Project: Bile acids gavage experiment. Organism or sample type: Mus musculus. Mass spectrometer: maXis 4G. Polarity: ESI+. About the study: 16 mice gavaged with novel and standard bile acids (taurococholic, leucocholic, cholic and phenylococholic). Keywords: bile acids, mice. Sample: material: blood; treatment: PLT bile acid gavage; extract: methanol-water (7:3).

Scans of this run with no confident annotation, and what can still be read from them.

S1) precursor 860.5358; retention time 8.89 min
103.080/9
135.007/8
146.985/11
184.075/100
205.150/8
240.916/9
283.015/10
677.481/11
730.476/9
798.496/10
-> Tentatively the lipid PC 40:9;O2 (C48H78NO10P, [M+H]+). (p = 0.62).
Peak formulas, by exact mass: 146.985 C4H4O4P+ | 283.015 C15H8O4P+

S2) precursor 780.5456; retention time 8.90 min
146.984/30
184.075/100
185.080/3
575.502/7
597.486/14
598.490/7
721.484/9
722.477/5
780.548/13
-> Ion formula probably C42H80NNaO8P+. (p = 0.62).
Peak formulas, by exact mass: 146.984 C4H4O4P+ | 598.490 C33H70NNaO4P+ (loss of C9H10O4) | 721.484 C39H71NaO8P+ (loss of C3H9N) | 722.477 C38H70NNaO8P+ (loss of C4H10) | 780.548 C42H80NNaO8P+ precursor

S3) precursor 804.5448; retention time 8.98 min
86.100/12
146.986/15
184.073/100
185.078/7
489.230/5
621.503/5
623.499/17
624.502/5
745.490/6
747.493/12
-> Ion formula probably C46H79NO8P+. (p = 0.61).
Peak formulas, by exact mass: 146.986 C4H4O4P+ | 747.493 C43H72O8P+ (loss of C3H7N)

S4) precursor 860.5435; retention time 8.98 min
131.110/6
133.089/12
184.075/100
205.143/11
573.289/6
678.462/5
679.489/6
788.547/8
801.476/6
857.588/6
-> Tentatively the lipid PC 40:9;O2 (C48H78NO10P, [M+H]+). This scan alone may not settle the call. (p = 0.59).
Peak formulas, by exact mass: 205.143 C10H21O4+ | 801.476 C45H70O10P+ (loss of C3H9N)

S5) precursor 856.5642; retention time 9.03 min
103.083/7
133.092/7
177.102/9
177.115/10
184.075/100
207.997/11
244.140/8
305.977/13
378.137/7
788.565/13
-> Tentatively CCCCCC=CCC=CCC=CCCCCC(=O)OC(COC(=O)CCCCCCC1C(O)CC(O)C1C=CC(O)CCCCC)COP(=O)([O-])OCC[N+](C)(C)C or a related isomer (C46H82NO11P, [M+H]+). (p = 0.50).
Peak formulas, by exact mass: 305.977 C9H7O10P+•

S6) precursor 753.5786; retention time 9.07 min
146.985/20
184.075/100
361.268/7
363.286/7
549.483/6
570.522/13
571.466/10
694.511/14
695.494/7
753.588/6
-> Ion formula probably C41H83N2NaO6P+. This scan alone may not settle the call. (p = 0.77).
Peak formulas, by exact mass: 146.985 C4H4O4P+ | 694.511 C38H74NNaO6P+ (loss of C3H9N) | 753.588 C41H83N2NaO6P+ precursor

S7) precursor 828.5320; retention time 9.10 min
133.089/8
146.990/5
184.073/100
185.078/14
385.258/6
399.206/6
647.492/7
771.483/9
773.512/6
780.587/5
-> Ion formula probably C44H79NO11P+. Likely class: Glycerophospholipids. (p = 0.77).
Chance of each structure for C44H78NO11P [M+H]+: CCCCCC=CCC1C(=CC2OC2CCCC(=O)OC(COC(=O)CCCCCCCCCCCCCCC)COP(=O)([O-])OCC[N+](C)(C)C)C(=O)CC1O (0.30) | CCC=CCC(O)C=CC1C2CC(OO2)C1CC=CCCCC(=O)OC(COC(=O)CCCCCCCCCCCCCCC)COP(=O)([O-])OCC[N+](C)(C)C (0.07) | something else (0.63)
Peak formulas, by exact mass: 385.258 C21H37O6+ | 399.206 C24H32O3P+ | 771.483 C41H72O11P+ (loss of C3H7N)

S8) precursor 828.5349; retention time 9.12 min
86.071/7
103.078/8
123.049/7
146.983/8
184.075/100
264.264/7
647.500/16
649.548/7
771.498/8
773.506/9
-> Ion formula probably C44H79NO11P+. (p = 0.58).
Chance of each structure for C44H78NO11P [M+H]+: CCCCCC=CCC1C(=CC2OC2CCCC(=O)OC(COC(=O)CCCCCCCCCCCCCCC)COP(=O)([O-])OCC[N+](C)(C)C)C(=O)CC1O (0.30) | something else (0.70)

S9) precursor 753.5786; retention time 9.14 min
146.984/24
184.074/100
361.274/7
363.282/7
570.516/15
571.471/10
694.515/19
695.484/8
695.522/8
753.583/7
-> Ion formula probably C41H83N2NaO6P+. (p = 0.81).
Peak formulas, by exact mass: 146.984 C4H4O4P+ | 694.515 C38H74NNaO6P+ (loss of C3H9N) | 753.583 C41H83N2NaO6P+ precursor

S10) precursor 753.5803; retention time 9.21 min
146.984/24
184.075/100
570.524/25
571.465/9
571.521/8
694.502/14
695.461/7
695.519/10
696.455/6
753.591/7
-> Ion formula probably C41H83N2NaO6P+. This scan alone may not settle the call. (p = 0.79).
Peak formulas, by exact mass: 146.984 C4H4O4P+ | 753.591 C41H83N2NaO6P+ precursor

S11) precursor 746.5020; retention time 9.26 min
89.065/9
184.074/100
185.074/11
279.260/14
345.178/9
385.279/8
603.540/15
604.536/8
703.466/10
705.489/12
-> Ion formula probably C43H73NO7P+. Another ion of the same compound would help confirm this. (p = 0.55).
Peak formulas, by exact mass: 703.466 C41H68O7P+ (loss of C2H5N) | 705.489 C41H70O7P+ (loss of C2H3N)

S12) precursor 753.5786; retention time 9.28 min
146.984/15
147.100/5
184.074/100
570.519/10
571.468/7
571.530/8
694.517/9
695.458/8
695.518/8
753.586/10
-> Ion formula probably C41H83N2NaO6P+. This scan alone may not settle the call. (p = 0.79).
Peak formulas, by exact mass: 146.984 C4H4O4P+ | 694.517 C38H74NNaO6P+ (loss of C3H9N) | 753.586 C41H83N2NaO6P+ precursor

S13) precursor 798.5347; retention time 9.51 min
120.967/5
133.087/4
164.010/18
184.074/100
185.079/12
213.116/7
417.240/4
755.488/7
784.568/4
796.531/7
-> Ion formula probably C45H78NNaO7P+. (p = 0.85)

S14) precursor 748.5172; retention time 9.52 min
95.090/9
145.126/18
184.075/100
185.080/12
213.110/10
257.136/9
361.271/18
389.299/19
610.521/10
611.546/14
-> Ion formula probably C43H75NO7P+.

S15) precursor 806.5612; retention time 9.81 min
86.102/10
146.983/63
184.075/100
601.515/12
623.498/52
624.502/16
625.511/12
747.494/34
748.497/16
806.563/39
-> Ion formula probably C44H82NNaO8P+. (p = 0.74).
Peak formulas, by exact mass: 146.983 C2H5NaO4P+ | 747.494 C41H73NaO8P+ (loss of C3H9N)
